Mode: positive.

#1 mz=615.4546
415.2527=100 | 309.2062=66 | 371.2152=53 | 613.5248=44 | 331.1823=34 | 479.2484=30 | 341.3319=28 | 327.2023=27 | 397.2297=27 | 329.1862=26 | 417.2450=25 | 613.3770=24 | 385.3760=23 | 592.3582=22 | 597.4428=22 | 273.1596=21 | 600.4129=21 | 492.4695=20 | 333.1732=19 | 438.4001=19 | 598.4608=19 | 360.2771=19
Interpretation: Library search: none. Formula: undetermined. Precursor loses H2O to 597.4428. Retention time: 2079 s.

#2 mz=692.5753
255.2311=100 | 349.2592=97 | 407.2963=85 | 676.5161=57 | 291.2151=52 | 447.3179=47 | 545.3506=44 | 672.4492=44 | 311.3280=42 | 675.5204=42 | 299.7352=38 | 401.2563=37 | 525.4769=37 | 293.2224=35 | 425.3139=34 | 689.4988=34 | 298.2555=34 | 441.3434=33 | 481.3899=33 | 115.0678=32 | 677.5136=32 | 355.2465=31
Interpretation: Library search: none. Formula: undetermined. Retention time: 2087 s.

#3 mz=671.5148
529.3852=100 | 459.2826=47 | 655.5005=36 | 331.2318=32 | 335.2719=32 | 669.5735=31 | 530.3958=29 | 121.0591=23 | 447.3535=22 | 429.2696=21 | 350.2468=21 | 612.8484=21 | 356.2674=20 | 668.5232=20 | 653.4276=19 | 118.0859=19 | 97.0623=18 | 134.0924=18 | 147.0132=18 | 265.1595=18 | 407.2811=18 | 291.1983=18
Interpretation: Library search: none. Formula: undetermined. By mass alone: 118.0859 C5H12NO2+. Retention time: 2097 s.

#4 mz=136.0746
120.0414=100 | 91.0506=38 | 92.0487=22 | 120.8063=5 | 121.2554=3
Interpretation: Ion formula probably C6H11NNaO+. Confidence 0.54. Retention time: 2408 s.
Ranked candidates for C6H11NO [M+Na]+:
Caprolactam, OC1=NCCCCC1 (30%)
not listed (70%)
Assigned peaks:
120.0414: C5H7NNaO+ (loss of CH4)

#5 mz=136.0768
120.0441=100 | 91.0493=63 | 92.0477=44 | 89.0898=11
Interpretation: The ion is C8H10NO+. A better scan would help confirm this. Some main peaks are unassigned, so the spectrum may be mixed. Retention time: 2415 s.

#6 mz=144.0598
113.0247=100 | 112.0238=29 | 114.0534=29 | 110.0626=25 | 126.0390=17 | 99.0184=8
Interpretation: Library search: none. Formula: undetermined. Retention time: 2418 s.

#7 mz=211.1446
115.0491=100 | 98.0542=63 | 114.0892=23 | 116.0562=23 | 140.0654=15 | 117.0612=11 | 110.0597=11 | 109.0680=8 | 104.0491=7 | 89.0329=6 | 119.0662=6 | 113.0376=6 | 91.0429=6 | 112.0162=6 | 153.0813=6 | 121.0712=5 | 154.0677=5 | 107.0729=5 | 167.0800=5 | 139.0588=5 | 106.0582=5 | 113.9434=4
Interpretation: Ion formula probably C11H19N2O2+. Some main peaks are unassigned, so the spectrum may be mixed. Retention time: 2421 s.

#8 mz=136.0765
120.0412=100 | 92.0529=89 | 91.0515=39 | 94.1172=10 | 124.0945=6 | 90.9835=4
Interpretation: The ion is C8H10NO+. A better scan would help confirm this. Some main peaks are unassigned, so the spectrum may be mixed. Retention time: 2513 s.

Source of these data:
Species: Bacillus velezensis
Instrument: micrOTOF-Q II
Preparation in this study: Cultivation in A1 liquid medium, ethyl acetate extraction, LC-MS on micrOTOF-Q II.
Sample: medium: A1 liquid medium; extract: ethyl acetate; material: culture extract
Dataset: Dataset Creation from GNPS Molcular Networking - LOTE03
Keywords: Marine, Bacteria
